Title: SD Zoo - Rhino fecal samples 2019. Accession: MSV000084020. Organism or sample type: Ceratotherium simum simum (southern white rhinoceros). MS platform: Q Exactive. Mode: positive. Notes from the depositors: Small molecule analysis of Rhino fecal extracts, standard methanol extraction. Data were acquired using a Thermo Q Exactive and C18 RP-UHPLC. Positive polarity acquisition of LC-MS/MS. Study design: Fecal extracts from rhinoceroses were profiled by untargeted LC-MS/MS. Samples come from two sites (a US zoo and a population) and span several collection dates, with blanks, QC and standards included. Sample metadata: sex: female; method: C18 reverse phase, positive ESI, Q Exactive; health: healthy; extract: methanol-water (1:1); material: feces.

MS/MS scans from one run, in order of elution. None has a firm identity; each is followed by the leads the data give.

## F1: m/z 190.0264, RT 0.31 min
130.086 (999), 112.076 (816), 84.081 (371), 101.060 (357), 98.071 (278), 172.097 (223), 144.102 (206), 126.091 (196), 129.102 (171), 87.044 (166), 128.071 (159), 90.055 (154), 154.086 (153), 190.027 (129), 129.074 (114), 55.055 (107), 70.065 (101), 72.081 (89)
Tentative composition C8H9KNO2+. This ion alone may not settle the call. Some main peaks are unassigned, so the spectrum may be mixed.

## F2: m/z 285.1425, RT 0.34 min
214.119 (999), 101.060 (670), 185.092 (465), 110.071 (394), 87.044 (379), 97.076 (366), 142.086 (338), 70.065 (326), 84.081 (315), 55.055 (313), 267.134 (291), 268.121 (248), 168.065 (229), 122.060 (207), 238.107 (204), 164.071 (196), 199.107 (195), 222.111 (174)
Low-mass fragments fit 168.065 C8H10NO3+, 142.086 C7H12NO2+, 110.071 C5H8N3+, 101.060 C5H9O2+, 97.076 C5H9N2+, 87.044 C4H7O2+, 84.081 C5H10N+, 70.065 C4H8N+, 55.055 C4H7+. Possible markers: 110.071 (histidine immonium), 84.081 (lysine or pipecolate immonium), 70.065 (proline immonium). Formula: undetermined. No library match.

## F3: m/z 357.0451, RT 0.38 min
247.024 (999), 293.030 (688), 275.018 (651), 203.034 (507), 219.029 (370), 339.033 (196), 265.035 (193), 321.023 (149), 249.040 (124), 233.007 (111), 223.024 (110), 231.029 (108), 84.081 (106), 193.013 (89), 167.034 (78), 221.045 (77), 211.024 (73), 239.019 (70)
Losses from the precursor: 2 H2O to 321.023, CH2O2 + H2O to 293.030. Low-mass fragments fit 84.081 C5H10N+. Formula: undetermined. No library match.

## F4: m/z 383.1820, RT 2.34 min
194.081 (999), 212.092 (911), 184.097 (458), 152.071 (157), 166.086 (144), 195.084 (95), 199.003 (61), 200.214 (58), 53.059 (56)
Low-mass fragments fit 152.071 C8H10NO2+. Formula candidates: C18H27N2O7+ (74% of fragment height). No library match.

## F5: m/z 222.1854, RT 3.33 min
222.186 (999, precursor), 95.086 (121, C7H11+ loss of C7H13NO), 163.113 (115, C11H15O+ loss of C3H9N), 161.132 (110, C12H17+ loss of C2H7NO), 81.070 (110, C6H9+ loss of C8H15NO), 178.159 (79, C12H20N+ loss of C2H4O), 95.049 (71, C6H7O+ loss of C8H17N), 201.099 (69), 119.085 (69, C9H11+ loss of C5H13NO), 105.070 (66, C8H9+ loss of C6H15NO), 79.055 (63, C6H7+ loss of C8H17NO), 145.102 (63, C11H13+ loss of C3H11NO), 121.065 (62, C8H9O+ loss of C6H15N), 109.065 (62, C7H9O+ loss of C7H15N), 179.970 (61), 166.839 (56)
Tentative composition C14H24NO+.

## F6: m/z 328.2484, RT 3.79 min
238.181 (999, C14H24NO2+ loss of C4H10O2), 195.138 (933, C12H19O2+ loss of C6H15NO2), 328.250 (808, precursor), 292.199 (496), 93.070 (477, C7H9+), 81.070 (472, C6H9+), 213.149 (439, C12H21O3+ loss of C6H13NO), 142.123 (406, C8H16NO+ loss of C10H18O3), 291.195 (399), 107.086 (358, C8H11+), 256.191 (333, C14H26NO3+ loss of C4H8O), 123.081 (316, C8H11O+), 95.085 (298, C7H11+), 100.076 (258, C5H10NO+), 269.081 (221), 149.096 (220, C10H13O+ loss of C8H21NO3), 79.054 (219, C6H7+), 119.086 (210, C9H11+)
Tentative composition C18H34NO4+.

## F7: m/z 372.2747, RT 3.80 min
88.076 (999, C4H10NO+), 300.217 (211, C16H30NO4+ loss of C4H8O), 372.275 (123, precursor), 282.205 (91), 62.061 (90, C2H8NO+), 70.065 (87, C4H8N+), 195.138 (41, C12H19O2+ loss of C8H19NO3), 304.873 (41), 93.070 (41, C7H9+), 121.989 (40), 296.284 (39), 63.027 (34), 50.973 (30)
Tentative composition C20H38NO5+.

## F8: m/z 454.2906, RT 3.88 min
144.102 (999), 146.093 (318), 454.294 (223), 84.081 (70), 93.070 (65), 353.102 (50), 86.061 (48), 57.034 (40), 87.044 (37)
Formula candidates: C23H40N3O6+ (92% of fragment height). If right, neutral C23H39N3O6, [M+H]+. Assuming C23H40N3O6+: fragments: 146.093 C5H12N3O2+, 144.102 C7H14NO2+, 93.070 C7H9+, 86.061 C4H8NO+, 84.081 C5H10N+. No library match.

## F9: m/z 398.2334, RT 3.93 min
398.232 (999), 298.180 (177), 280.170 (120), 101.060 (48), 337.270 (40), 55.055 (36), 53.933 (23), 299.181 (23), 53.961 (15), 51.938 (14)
Low-mass fragments fit 101.060 C5H9O2+, 55.055 C4H7+. Formula candidates: C24H32NO4+ (61% of fragment height); C19H37NNaO4S+ (69% of fragment height). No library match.

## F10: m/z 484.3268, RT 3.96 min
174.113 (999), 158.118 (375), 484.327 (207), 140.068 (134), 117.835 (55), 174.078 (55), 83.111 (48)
Low-mass fragments fit 174.113 C8H16NO3+, 174.078 C8H8N5+, 158.118 C8H16NO2+. Formula: undetermined. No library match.

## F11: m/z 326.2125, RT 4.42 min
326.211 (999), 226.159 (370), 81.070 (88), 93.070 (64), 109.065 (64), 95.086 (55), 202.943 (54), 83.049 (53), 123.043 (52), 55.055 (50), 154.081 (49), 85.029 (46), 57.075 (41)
Low-mass fragments fit 109.065 C7H9O+, 95.086 C7H11+, 93.070 C7H9+, 83.049 C5H7O+, 81.070 C6H9+, 55.055 C4H7+. Formula: undetermined. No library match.

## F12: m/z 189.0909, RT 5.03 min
189.091 (999, precursor), 119.086 (123, C9H11+ loss of C3H2O2), 133.101 (118, C10H13+ loss of C2O2), 178.933 (60), 161.133 (59), 105.070 (48, C8H9+ loss of C4H4O2), 171.117 (44), 95.085 (39), 167.940 (38), 134.118 (33)
Likely formula C12H12O2 ([M+H]+, ion C12H13O2+).
Chance of each structure for C12H12O2 [M+H]+: 3-methyltricyclo[6.3.0.03,6]undeca-1,8-diene-4,10-dione, CC12C=C3CC(=O)C=C3CC1CC2=O, p=0.39; CC12CC3C4C(=O)C5C(C(=O)C41)C2C35, p=0.10; 2,7-dimethylcyclodeca-2,5,7,9-tetraene-1,4-dione, CC1=CC=CC(=O)C(C)=CC(=O)C=C1, p=0.04; other, p=0.47

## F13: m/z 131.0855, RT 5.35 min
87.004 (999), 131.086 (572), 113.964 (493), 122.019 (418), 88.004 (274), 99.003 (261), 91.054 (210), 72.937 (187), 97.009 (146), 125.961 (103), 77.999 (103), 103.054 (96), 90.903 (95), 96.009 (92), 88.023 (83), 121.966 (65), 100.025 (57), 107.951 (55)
Tentative composition C10H11+. Some main peaks are unassigned, so the spectrum may be mixed.

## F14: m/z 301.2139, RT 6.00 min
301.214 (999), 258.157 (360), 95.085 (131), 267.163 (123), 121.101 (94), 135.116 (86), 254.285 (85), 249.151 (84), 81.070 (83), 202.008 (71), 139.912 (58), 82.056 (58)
Ion formula C18H30NaO2+; adduct and structure open. This ion alone may not settle the call.

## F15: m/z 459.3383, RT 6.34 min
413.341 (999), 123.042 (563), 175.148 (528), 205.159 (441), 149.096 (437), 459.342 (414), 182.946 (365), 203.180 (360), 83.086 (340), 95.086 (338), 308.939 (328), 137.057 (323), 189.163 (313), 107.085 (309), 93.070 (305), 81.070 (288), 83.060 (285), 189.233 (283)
Low-mass fragments fit 149.096 C10H13O+, 107.085 C8H11+, 95.086 C7H11+, 93.070 C7H9+, 83.086 C6H11+, 83.060 C4H7N2+, 81.070 C6H9+. Formula: undetermined. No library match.

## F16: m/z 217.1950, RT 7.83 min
80.948 (999), 217.195 (625, precursor), 161.133 (353, C12H17+ loss of C4H8), 109.101 (259, C8H13+ loss of C8H12), 147.117 (220, C11H15+ loss of C5H10), 121.101 (214, C9H13+ loss of C7H12), 95.085 (192, C7H11+ loss of C9H14), 90.977 (178), 119.086 (161, C9H11+ loss of C7H14), 133.100 (113, C10H13+ loss of C6H12), 175.148 (111, C13H19+ loss of C3H6), 123.117 (98, C9H15+ loss of C7H10), 107.085 (95, C8H11+ loss of C8H14), 105.069 (87, C8H9+ loss of C8H16), 81.070 (81, C6H9+ loss of C10H16), 69.070 (77, C5H9+ loss of C11H16), 93.070 (63, C7H9+ loss of C9H16), 180.075 (59)
Ion formula C16H25+; adduct and structure open.

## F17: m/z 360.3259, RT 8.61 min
105.070 (999, C8H9+), 122.096 (660, C8H12N+), 360.327 (413, precursor), 145.839 (70), 230.847 (67), 271.173 (63), 332.363 (56)
[M+H]+ of C24H41NO; a weak lead is C16 0 N-Acyl 2-phenylethylamine, CCCCCCCCCCCCCCCC(=O)NCCc1ccccc1 or something close to it.
Chance of each structure for C24H41NO [M+H]+: C16 0 N-Acyl 2-phenylethylamine, CCCCCCCCCCCCCCCC(=O)NCCc1ccccc1, p=0.51; N-[(4-methylphenyl)methyl]hexadecanamide, CCCCCCCCCCCCCCCC(=O)NCc1ccc(C)cc1, p=0.06; other, p=0.43
